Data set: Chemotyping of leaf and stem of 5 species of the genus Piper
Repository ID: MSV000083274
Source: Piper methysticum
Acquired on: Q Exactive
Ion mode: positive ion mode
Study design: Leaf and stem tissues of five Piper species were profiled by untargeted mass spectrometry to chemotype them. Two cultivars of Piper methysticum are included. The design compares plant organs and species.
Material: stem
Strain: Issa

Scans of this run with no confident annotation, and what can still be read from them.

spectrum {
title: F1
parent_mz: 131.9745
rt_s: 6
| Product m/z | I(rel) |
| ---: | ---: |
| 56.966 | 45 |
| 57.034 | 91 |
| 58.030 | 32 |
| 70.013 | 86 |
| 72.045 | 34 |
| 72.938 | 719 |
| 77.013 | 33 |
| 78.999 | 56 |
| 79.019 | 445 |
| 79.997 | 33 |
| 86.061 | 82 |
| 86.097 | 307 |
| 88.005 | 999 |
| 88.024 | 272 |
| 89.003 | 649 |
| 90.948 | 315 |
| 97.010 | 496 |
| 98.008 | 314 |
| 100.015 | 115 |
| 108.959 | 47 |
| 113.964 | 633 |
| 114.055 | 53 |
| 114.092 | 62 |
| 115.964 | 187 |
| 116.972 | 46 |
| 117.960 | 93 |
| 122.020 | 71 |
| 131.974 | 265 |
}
Likely iron adduct ion: FeC2H6NO2+. Estimated probability 0.97.

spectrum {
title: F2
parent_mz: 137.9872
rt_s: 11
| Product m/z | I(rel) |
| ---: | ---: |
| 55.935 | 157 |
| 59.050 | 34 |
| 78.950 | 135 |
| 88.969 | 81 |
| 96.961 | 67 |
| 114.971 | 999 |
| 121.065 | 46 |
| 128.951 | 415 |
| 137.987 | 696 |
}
Likely iron adduct ion: FeC4H6N2+. Estimated probability 0.97.

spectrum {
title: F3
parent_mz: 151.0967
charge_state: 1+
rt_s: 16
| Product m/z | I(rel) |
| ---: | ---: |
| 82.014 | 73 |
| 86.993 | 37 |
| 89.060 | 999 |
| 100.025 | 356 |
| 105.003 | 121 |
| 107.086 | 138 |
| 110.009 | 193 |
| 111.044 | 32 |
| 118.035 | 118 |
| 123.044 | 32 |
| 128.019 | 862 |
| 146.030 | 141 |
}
[M+H]+ of C6H14O4, probably Triethylene glycol, OCCOCCOCCO. Some main peaks are unassigned, so the spectrum may be mixed.

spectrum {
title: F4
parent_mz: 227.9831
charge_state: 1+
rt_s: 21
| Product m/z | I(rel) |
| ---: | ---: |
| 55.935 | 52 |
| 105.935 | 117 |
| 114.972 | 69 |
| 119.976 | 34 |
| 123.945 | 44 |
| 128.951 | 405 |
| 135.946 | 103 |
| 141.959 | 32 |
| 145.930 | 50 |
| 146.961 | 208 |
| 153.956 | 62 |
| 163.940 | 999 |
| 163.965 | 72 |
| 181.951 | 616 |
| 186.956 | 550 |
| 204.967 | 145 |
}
Likely inorganic or metal-containing ion. Estimated probability 0.80.

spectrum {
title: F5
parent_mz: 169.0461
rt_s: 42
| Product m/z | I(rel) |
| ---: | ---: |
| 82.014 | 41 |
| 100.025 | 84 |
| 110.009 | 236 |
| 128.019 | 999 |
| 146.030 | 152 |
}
Likely magnesium adduct ion: MgC5H9N2O3+. Estimated probability 0.93.

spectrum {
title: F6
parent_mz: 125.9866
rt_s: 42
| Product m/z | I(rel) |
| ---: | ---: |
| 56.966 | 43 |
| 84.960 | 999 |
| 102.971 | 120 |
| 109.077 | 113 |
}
Likely calcium adduct ion: CaC3H4NO2+. Estimated probability 0.65.

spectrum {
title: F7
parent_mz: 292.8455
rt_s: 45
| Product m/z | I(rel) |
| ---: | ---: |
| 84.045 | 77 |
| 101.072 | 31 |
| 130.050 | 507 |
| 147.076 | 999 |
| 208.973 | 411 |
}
Likely inorganic or metal-containing ion. This scan alone may not settle the call. Estimated probability 0.78.

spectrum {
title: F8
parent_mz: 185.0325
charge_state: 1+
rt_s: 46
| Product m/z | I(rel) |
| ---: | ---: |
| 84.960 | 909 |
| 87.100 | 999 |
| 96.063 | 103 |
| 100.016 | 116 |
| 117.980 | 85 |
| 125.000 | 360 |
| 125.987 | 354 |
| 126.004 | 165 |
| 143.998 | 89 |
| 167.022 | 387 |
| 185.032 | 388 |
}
Ion formula probably C5H10KN2O3+. This ion alone may not settle the call.

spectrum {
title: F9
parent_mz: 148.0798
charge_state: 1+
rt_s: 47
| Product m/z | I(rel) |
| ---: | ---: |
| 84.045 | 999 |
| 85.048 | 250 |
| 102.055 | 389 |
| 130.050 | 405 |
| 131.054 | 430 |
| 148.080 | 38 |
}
[M+H]+ of C5H10N2O3, probably Glutamine, NC(=O)CCC(N)C(=O)O. Likely class: Carboxylic acids and derivatives. The selected precursor is its M+1 isotope peak. Estimated probability 0.86.

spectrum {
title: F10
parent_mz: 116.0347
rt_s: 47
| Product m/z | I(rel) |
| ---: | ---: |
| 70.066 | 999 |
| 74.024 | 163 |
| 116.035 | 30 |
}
Composition C4H6NO3+; not identified further. Some main peaks are unassigned, so the spectrum may be mixed.

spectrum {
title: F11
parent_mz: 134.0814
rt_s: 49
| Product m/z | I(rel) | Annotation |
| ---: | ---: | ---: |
| 74.024 | 999 | C2H4NO2+ (loss of C3H8O) |
| 75.028 | 105 |  |
| 87.056 | 43 |  |
| 88.040 | 672 | C3H6NO2+ (loss of C2H6O) |
| 88.059 | 124 |  |
| 88.076 | 81 | C4H10NO+ (loss of CH2O2) |
| 116.035 | 115 |  |
| 117.038 | 35 |  |
| 134.081 | 33 | C5H12NO3+ (precursor) |
}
Tentatively 2-amino-4-hydroxypentanoic acid, CC(O)CC(N)C(=O)O (C5H11NO3, [M+H]+). Likely class: Carboxylic acids and derivatives. Estimated probability 0.63.
Candidates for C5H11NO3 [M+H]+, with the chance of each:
  0.63 2-amino-4-hydroxypentanoic acid, CC(O)CC(N)C(=O)O
  0.04 CCC(O)C(N)C(=O)O
  0.03 2-Amino-4-hydroxy-3-methylbutanoic acid, CC(CO)C(N)C(=O)O
  0.30 none of these

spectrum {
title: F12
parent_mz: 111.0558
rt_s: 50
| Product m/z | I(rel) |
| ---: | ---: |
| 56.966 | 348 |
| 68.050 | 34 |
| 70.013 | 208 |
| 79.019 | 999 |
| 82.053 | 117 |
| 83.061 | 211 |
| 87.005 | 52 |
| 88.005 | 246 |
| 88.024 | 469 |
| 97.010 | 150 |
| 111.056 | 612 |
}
C5H7N2O+; most likely C5H6N2O as [M+H]+. No structure assigned.

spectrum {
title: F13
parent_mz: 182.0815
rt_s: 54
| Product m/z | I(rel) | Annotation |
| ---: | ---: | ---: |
| 116.967 | 41 |  |
| 119.049 | 142 | C8H7O+ (loss of CH5NO2) |
| 123.044 | 265 | C7H7O2+ (loss of C2H5NO) |
| 130.982 | 66 |  |
| 136.076 | 999 | C8H10NO+ tyrosine immonium |
| 144.998 | 63 |  |
| 147.044 | 190 | C9H7O2+ (loss of H2O + NH3) |
| 156.998 | 46 |  |
| 159.013 | 986 |  |
| 165.055 | 619 | C9H9O3+ (loss of NH3) |
| 182.081 | 83 | C9H12NO3+ (precursor) |
}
[M+H]+ of C9H11NO3, probably Tyrosine, NC(Cc1ccc(O)cc1)C(=O)O. Likely class: Carboxylic acids and derivatives. Estimated probability 0.87.
Candidates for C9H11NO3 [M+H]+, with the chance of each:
  0.87 Tyrosine, NC(Cc1ccc(O)cc1)C(=O)O
  0.13 none of these

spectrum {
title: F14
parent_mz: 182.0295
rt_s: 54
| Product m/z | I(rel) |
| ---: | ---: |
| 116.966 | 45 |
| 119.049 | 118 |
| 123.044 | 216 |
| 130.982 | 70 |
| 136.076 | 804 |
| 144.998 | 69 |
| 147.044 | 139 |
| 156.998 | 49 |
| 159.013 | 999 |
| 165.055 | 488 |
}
No confident formula. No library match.

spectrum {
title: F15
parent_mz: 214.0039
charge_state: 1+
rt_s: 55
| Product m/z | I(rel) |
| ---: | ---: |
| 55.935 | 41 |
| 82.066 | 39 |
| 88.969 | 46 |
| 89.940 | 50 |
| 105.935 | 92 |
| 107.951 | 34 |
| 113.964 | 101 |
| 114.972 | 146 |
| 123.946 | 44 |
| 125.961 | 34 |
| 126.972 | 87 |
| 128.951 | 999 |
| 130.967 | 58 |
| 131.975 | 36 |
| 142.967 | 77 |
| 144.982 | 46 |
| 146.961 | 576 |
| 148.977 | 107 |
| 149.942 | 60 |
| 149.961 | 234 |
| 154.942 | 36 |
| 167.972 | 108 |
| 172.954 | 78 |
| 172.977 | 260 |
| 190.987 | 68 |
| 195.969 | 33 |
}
Likely inorganic or metal-containing ion. Estimated probability 0.80.
